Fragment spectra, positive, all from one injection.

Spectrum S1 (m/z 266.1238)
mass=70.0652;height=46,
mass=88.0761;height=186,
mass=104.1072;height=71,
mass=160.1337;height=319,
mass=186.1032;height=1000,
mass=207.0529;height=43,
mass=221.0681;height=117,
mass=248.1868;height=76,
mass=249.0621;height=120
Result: Low-mass fragments fit 160.1337 C8H18NO2+, 104.1072 C5H14NO+, 88.0761 C4H10NO+. No formula scored well. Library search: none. Retention 377 s.

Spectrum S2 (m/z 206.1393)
mass=58.0655;height=145 = C3H8N+,
mass=91.0545;height=1000 = C7H7+,
mass=116.0710;height=129 = C5H10NO2+ (C4H10O2 lost),
mass=149.0601;height=376,
mass=151.0758;height=161,
mass=162.0547;height=61,
mass=162.0780;height=44,
mass=164.0056;height=86,
mass=190.0876;height=79
Result: Ion formula probably C9H20NO4+. Retention 378 s.

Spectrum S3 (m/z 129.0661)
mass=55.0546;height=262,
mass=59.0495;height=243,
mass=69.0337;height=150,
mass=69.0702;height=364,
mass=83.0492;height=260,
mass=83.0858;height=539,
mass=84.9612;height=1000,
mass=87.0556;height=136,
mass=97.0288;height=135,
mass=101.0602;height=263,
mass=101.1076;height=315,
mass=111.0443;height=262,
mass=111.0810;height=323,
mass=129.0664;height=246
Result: The ion is C5H9N2O2+. Retention 364 s.

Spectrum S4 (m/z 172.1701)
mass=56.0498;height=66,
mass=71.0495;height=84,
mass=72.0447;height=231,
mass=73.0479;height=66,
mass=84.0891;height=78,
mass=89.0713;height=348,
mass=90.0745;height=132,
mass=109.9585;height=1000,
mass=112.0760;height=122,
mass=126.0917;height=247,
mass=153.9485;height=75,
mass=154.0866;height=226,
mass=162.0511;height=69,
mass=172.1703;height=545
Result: Ion formula probably C10H22NO+. Retention 376 s.

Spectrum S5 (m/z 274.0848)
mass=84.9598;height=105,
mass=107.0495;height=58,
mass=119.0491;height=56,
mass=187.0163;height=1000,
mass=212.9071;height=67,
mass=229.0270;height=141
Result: Mass differences fit C2H7N to 229.0270. Low-mass fragments fit 119.0491 C8H7O+, 107.0495 C7H7O+. Tentative formulas, best first: C11H17NO5P+, score 0.43; C12H17ClNO4+, score 0.11. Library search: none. Retention 370 s.

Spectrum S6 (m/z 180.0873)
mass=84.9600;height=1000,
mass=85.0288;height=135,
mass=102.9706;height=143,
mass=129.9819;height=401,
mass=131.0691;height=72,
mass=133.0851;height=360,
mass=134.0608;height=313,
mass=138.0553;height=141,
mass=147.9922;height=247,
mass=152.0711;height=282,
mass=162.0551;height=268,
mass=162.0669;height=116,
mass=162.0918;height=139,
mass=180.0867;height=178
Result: No formula scored well. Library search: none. Retention 375 s.

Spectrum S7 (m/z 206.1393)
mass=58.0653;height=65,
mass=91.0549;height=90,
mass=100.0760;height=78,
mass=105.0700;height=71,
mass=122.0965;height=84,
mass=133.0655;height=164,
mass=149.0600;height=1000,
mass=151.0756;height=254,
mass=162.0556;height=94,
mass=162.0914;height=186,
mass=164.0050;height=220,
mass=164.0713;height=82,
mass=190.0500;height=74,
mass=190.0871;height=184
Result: Low-mass fragments fit 100.0760 C5H10NO+, 58.0653 C3H8N+. No formula scored well. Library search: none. Retention 371 s.

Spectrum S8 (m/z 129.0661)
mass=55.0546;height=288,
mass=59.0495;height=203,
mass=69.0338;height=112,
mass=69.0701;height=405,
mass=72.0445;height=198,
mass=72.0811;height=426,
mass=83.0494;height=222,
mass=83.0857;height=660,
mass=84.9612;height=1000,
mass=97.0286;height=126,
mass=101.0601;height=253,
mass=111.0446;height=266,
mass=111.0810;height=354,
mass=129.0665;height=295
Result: The ion is C5H9N2O2+. Retention 377 s.

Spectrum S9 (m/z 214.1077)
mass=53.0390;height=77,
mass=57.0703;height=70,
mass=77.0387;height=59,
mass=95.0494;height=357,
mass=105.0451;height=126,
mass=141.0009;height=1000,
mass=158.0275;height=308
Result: Low-mass fragments fit 105.0451 C6H5N2+, 95.0494 C6H7O+, 77.0387 C6H5+, 57.0703 C4H9+, 53.0390 C4H5+. No formula scored well. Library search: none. Retention 366 s.

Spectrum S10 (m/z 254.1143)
mass=198.0879;height=1000 = C8H12N3O3+ (C3H4O lost),
mass=212.1038;height=53 = C9H14N3O3+ (C2H2O lost),
mass=223.0832;height=116,
mass=237.0988;height=401
Result: Ion formula probably C11H16N3O4+. This scan alone may not settle the call. Retention 379 s.

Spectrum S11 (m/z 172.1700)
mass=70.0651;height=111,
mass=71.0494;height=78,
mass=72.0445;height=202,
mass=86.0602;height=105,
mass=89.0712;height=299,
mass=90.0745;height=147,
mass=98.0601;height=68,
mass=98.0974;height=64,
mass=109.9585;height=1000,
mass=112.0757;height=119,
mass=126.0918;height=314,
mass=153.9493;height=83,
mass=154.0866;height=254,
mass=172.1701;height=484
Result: Ion formula probably C10H22NO+. Retention 372 s.

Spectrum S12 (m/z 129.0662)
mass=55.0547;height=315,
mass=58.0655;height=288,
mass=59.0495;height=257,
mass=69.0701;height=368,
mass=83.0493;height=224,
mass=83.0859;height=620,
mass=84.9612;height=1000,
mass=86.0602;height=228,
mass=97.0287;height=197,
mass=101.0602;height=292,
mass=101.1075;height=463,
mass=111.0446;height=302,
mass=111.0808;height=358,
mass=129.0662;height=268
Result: The ion is C5H9N2O2+. Retention 368 s.

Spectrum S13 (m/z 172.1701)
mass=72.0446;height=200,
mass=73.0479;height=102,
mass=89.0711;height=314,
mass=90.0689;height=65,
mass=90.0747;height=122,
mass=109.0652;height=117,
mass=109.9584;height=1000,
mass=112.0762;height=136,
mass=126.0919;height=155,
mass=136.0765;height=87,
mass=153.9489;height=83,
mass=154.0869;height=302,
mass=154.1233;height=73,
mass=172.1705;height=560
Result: Ion formula probably C10H22NO+. Much of the strong signal is not assigned to this ion. Retention 355 s.

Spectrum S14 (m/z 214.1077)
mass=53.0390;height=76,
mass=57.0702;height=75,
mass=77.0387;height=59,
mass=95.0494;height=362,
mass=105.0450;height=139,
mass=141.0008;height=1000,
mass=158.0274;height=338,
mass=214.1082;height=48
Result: Ion formula probably C10H16NO4+. This spectrum alone may not be enough to confirm it. Much of the strong signal is not assigned to this ion. Retention 374 s.

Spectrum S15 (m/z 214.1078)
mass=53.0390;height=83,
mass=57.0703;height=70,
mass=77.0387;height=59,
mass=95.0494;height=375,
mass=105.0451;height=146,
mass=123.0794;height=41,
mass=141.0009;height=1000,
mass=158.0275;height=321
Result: Ion formula probably C10H16NO4+. This spectrum alone may not be enough to confirm it. Much of the strong signal is not assigned to this ion. Retention 370 s.

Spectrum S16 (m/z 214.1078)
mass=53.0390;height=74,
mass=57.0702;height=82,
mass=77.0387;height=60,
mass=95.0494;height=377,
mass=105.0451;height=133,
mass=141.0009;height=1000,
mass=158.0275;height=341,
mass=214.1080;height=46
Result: Ion formula probably C10H16NO4+. This spectrum alone may not be enough to confirm it. Much of the strong signal is not assigned to this ion. Retention 378 s.

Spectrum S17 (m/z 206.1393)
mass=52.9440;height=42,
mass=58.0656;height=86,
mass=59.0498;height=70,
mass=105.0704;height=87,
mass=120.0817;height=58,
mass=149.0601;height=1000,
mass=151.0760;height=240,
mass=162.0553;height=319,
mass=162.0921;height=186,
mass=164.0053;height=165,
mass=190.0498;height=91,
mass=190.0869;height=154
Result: Low-mass fragments fit 59.0498 C3H7O+, 58.0656 C3H8N+. No formula scored well. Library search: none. Retention 367 s.

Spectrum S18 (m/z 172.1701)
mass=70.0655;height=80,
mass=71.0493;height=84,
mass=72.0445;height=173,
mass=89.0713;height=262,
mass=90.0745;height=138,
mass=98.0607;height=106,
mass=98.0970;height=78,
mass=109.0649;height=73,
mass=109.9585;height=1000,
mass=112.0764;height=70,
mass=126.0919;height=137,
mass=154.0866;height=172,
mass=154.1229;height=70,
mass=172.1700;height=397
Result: Ion formula probably C10H22NO+. Retention 359 s.

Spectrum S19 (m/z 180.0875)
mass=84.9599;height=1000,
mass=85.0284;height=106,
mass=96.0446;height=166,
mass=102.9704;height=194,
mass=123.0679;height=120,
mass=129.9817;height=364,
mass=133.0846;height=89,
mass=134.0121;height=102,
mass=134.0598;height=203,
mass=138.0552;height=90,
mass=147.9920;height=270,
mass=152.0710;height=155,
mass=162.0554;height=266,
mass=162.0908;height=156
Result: No formula scored well. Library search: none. Retention 362 s.

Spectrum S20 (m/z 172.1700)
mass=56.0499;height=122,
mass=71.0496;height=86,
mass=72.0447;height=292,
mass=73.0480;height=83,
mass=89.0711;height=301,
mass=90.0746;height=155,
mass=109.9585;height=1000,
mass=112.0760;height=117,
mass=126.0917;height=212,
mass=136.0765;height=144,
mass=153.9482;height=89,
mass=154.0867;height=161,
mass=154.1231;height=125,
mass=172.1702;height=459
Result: Ion formula probably C10H22NO+. Much of the strong signal is not assigned to this ion. Retention 364 s.

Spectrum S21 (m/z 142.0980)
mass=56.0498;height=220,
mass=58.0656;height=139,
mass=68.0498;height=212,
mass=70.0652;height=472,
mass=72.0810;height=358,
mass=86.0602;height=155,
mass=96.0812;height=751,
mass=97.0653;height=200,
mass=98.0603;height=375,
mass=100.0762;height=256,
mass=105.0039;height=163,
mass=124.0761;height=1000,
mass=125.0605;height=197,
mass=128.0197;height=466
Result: Ion C6H12N3O+, likely [M+H]+ of C6H11N3O; structure open. Retention 360 s.

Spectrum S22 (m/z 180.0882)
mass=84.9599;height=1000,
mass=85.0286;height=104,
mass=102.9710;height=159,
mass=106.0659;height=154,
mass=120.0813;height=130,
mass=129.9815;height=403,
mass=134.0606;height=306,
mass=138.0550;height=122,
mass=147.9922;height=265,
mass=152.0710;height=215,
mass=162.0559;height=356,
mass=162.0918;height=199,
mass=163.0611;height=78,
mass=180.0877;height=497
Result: Low-mass fragments fit 152.0710 C8H10NO2+, 138.0550 C7H8NO2+, 120.0813 C8H10N+, 106.0659 C7H8N+. No formula scored well. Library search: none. Retention 371 s.

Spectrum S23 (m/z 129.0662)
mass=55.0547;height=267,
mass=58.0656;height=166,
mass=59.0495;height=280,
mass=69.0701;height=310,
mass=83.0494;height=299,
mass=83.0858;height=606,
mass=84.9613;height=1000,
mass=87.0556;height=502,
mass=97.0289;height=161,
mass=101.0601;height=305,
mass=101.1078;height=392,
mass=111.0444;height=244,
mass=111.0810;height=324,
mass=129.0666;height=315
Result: Ion C5H9N2O2+, likely [M+H]+ of C5H8N2O2; structure open. Retention 360 s.

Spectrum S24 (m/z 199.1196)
mass=69.0702;height=118 = C5H9+,
mass=74.0966;height=545 = C4H12N+,
mass=83.0856;height=48 = C6H11+,
mass=96.0811;height=362 = C6H10N+,
mass=100.0760;height=1000 = C5H10NO+ (C3H5N3O lost),
mass=110.0604;height=51 = C6H8NO+ (C2H7N3O lost),
mass=111.1170;height=54,
mass=113.0712;height=52 = C5H9N2O+ (C3H6N2O lost),
mass=139.0394;height=51,
mass=139.0734;height=115,
mass=153.1027;height=43,
mass=156.0644;height=42,
mass=171.0884;height=120 = C6H11N4O2+ (C2H4 lost)
Result: Ion C8H15N4O2+, likely [M+H]+ of C8H14N4O2; structure open. Retention 369 s.

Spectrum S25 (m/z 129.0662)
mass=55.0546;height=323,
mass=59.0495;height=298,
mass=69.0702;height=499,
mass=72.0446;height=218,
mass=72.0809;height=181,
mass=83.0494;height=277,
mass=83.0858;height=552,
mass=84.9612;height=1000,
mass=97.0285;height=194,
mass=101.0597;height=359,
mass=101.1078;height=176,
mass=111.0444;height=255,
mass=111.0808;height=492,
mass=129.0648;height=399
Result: The ion is C5H9N2O2+. Retention 373 s.

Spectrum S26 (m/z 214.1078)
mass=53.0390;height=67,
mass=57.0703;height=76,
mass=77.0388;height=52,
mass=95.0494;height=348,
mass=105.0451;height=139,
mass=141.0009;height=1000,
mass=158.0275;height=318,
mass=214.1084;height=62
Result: Ion formula probably C10H16NO4+. This spectrum alone may not be enough to confirm it. Much of the strong signal is not assigned to this ion. Retention 358 s.

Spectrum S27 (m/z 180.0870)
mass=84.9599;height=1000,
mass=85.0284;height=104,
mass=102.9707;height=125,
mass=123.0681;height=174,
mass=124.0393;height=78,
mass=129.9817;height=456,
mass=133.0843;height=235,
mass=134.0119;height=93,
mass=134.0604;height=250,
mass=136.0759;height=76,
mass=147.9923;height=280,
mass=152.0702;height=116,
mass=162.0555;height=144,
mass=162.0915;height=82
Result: No formula scored well. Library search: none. Retention 358 s.

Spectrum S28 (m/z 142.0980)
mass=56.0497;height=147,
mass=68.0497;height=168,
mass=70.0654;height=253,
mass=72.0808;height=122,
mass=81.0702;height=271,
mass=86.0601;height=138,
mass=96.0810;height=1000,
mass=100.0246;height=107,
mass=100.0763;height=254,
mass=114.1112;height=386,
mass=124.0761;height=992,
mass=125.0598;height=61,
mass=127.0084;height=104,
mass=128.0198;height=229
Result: Ion C6H12N3O+, likely [M+H]+ of C6H11N3O; structure open. Retention 374 s.

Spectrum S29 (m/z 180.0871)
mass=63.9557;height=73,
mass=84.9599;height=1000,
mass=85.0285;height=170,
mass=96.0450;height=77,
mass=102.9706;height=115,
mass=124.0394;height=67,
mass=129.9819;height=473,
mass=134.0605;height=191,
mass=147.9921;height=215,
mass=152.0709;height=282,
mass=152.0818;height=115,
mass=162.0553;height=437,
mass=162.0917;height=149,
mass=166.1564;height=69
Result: No formula scored well. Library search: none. Retention 367 s.

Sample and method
Mass spectrometer: Q Exactive
Preparation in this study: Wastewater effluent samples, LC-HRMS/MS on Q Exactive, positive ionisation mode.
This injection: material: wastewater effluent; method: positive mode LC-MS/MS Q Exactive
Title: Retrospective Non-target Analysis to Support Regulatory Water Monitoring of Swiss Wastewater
Tags: wastewater, wastewater effluent
